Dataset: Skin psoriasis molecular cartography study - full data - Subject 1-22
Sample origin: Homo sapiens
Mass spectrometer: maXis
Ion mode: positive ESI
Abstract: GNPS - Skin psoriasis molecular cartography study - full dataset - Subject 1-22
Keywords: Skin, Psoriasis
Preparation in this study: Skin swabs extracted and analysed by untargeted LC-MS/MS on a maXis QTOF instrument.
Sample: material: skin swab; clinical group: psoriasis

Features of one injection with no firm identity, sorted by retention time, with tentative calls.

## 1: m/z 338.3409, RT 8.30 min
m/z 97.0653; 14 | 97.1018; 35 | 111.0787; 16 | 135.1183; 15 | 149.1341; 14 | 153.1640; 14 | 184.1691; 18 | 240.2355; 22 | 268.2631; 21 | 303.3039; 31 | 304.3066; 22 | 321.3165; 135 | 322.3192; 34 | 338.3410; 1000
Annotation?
Tentatively the lipid FA 22:1 amide (C22H43NO, [M+H]+). (p = 0.59).
Peak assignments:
- 97.0653 = C6H9O+
- 97.1018 = C7H13+
- 153.1640 = C11H21+
- 184.1691 = C11H22NO+
- 268.2631 = C17H34NO+ (loss of C5H10)
- 303.3039 = C22H39+ (loss of H2O + NH3)
- 321.3165 = C22H41O+ (loss of NH3)
- 338.3410 = C22H44NO+ precursor

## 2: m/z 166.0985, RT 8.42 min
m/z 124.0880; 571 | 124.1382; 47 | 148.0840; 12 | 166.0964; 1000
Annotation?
Ion formula probably C8H12N3O+. This scan alone may not settle the call.

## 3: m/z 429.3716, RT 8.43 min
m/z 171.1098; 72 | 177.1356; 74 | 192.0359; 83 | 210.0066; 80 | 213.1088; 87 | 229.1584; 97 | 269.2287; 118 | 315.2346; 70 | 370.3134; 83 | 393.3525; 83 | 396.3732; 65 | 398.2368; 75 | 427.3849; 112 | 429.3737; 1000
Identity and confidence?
Ion formula probably C29H49O2+.

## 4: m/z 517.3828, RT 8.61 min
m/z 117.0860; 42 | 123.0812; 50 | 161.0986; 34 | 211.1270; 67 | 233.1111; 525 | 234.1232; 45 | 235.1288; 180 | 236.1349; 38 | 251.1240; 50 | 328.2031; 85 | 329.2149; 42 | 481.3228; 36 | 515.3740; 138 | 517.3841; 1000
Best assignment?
Ion formula probably C30H54NaO5+. This scan alone may not settle the call.

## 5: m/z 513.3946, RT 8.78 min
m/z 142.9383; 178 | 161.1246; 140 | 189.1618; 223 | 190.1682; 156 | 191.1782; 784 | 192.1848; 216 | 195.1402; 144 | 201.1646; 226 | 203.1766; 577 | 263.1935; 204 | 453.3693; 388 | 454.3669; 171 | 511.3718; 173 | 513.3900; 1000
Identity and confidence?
The ion is C33H53O4+.

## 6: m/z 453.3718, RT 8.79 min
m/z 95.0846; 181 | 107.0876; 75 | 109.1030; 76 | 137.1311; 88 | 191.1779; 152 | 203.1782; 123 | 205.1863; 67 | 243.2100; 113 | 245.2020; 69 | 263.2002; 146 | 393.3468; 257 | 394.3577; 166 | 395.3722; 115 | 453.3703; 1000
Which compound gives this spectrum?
The ion is C31H49O2+.

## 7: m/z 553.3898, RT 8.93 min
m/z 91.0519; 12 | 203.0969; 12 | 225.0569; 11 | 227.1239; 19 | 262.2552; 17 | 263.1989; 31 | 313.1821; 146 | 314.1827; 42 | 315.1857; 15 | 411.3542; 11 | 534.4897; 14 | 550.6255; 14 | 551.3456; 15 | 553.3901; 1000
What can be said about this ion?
Ion formula probably C33H54NaO5+. This scan alone may not settle the call.

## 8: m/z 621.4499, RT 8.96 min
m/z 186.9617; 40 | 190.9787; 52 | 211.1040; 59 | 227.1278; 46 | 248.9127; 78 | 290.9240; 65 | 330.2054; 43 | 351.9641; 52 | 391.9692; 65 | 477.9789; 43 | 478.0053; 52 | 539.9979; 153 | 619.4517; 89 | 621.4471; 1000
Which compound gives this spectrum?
Ion formula probably C38H62NaO5+. Another ion of the same compound would help confirm this.

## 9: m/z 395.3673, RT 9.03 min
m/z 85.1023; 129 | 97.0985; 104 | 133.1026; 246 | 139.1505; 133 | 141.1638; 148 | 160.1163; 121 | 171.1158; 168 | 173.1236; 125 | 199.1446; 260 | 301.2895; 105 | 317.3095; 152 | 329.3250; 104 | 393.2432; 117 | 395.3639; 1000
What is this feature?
Ion formula probably C27H48Na+. This scan alone may not settle the call.

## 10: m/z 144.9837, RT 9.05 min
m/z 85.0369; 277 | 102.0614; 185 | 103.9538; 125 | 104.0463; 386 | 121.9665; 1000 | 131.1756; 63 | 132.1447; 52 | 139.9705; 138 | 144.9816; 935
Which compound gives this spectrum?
Ion formula probably C5H2N2NaS+. This scan alone may not settle the call. Some main peaks are unassigned, so the spectrum may be mixed.

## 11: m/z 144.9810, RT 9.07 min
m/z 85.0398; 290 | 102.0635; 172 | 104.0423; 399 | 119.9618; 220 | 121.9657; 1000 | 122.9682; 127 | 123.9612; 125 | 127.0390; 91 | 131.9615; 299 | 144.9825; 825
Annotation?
Reads as inorganic or metal-containing ion. (p = 0.80)

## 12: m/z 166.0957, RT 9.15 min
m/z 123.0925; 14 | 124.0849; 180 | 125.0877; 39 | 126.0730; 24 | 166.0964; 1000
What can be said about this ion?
Ion formula probably C6H13N3NaO+. This scan alone may not settle the call. (p = 0.66).
Peak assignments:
- 124.0849 = C4H11N3Na+ (loss of C2H2O)
- 166.0964 = C6H13N3NaO+ precursor

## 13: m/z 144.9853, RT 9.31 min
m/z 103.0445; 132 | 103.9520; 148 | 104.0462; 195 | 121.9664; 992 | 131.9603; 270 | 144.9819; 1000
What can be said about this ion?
Ion formula probably C5H2N2NaS+. Some main peaks are unassigned, so the spectrum may be mixed.

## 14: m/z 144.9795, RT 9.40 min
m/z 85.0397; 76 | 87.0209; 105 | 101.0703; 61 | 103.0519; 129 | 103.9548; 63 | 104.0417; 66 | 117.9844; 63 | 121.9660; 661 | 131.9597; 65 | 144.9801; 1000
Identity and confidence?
Not annotated.

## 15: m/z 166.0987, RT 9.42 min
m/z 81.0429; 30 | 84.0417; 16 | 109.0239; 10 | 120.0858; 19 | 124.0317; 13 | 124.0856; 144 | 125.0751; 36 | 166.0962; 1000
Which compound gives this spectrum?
Ion formula probably C8H12N3O+. This scan alone may not settle the call. (p = 0.68).
Peak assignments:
- 124.0856 = C6H10N3+ (loss of C2H2O)
- 166.0962 = C8H12N3O+ precursor

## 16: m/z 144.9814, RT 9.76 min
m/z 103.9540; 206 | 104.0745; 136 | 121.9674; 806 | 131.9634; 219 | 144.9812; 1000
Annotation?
Ion formula probably C2H7ClO3P+. This scan alone may not settle the call. Some main peaks are unassigned, so the spectrum may be mixed.

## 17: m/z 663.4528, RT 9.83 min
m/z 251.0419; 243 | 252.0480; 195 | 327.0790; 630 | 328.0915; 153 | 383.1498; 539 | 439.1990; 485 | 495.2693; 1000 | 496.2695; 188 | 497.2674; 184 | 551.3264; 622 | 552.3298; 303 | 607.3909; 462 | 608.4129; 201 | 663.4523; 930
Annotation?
[M+H]+ of C42H63O4P; a weak lead is Tris(2,4-di-tert-butylphenyl)phosphate, CC(C)(C)c1ccc(OP(=O)(Oc2ccc(C(C)(C)C)cc2C(C)(C)C)Oc2ccc(C(C)(C)C)cc2C(C)(C)C)c(C(C)(C)C)c1 or something close to it.

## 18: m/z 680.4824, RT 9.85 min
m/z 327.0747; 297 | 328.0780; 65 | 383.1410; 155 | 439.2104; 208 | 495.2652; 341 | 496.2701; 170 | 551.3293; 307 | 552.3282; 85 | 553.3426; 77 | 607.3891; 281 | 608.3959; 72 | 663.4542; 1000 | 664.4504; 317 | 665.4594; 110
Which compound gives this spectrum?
Ion formula probably C42H67NO4P+. Likely class: Organic phosphoric acids and derivatives. (p = 0.86).
Peak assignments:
- 383.1410 = C22H24O4P+
- 495.2652 = C30H40O4P+
- 551.3293 = C34H48O4P+
- 553.3426 = C34H50O4P+
- 607.3891 = C38H56O4P+ (loss of C4H11N)
- 663.4542 = C42H64O4P+ (loss of NH3)
- 664.4504 = C41H63NO4P+ (loss of CH4)
